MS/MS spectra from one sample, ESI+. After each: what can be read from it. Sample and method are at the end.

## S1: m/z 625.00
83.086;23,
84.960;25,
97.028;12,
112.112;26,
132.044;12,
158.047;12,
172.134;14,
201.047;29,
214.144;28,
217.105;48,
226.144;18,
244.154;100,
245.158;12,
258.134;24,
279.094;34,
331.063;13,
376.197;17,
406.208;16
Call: Reads as inorganic or metal-containing ion. A better scan would help confirm this. Eluted at 2.3 min.

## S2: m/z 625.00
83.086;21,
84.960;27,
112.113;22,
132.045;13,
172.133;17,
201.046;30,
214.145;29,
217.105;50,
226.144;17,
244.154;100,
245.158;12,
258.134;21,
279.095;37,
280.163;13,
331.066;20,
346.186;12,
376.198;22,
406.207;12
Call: Reads as inorganic or metal-containing ion. A better scan would help confirm this. Eluted at 2.3 min.

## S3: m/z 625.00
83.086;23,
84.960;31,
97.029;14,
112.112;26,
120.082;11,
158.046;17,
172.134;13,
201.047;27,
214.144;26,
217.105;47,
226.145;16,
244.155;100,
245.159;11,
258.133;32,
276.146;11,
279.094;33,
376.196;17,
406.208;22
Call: Reads as inorganic or metal-containing ion. A better scan would help confirm this. Eluted at 2.3 min.

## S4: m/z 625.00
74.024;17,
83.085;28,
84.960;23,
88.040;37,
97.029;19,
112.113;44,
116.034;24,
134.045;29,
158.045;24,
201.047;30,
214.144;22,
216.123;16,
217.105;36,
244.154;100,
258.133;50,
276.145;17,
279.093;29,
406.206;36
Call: Reads as inorganic or metal-containing ion. A better scan would help confirm this. Eluted at 2.3 min.

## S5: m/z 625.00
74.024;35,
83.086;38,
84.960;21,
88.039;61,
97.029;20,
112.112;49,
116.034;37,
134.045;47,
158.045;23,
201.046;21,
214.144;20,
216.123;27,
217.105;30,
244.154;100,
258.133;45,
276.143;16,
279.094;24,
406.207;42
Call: Reads as inorganic or metal-containing ion. A better scan would help confirm this. Eluted at 2.3 min.

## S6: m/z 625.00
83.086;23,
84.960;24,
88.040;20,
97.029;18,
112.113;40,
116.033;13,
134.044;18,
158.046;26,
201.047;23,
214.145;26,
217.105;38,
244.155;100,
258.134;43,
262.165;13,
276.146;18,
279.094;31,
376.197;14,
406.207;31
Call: Reads as inorganic or metal-containing ion. A better scan would help confirm this. Eluted at 2.3 min.

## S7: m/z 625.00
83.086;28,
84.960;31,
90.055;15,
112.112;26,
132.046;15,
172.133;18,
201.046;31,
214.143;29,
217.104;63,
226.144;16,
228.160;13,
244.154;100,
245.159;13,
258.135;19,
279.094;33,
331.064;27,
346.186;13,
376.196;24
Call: Reads as inorganic or metal-containing ion. A better scan would help confirm this. Eluted at 2.3 min.

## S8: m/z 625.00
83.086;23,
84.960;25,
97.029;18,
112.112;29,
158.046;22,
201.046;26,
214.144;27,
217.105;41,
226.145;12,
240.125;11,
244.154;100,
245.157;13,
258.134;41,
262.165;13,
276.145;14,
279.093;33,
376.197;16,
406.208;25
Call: Reads as inorganic or metal-containing ion. A better scan would help confirm this. Eluted at 2.3 min.

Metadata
Source given for the study: cover crops
Sample metadata: setting: hydroponic; material: root exudate; method: UPLC T3 column, positive mode, Q-TOF DIA
Title: CoverCrop RootExudates LCMS/MS DIA
Tags: cover crops, root exudates
Repository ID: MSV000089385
